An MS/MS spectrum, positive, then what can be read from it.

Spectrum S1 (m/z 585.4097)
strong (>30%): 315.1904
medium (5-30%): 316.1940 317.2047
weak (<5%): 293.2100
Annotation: Candidate ion formulas, none certain: C35H57N2O3S+ (94% of fragment height). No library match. Eluted at 5.9 min.

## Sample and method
Sample origin: Cyanobacteria
Instrument: maXis
Study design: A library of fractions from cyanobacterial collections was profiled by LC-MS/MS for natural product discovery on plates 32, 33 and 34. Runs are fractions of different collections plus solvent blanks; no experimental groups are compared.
Study: Cyanobacteria Plate 32 33 34
Repository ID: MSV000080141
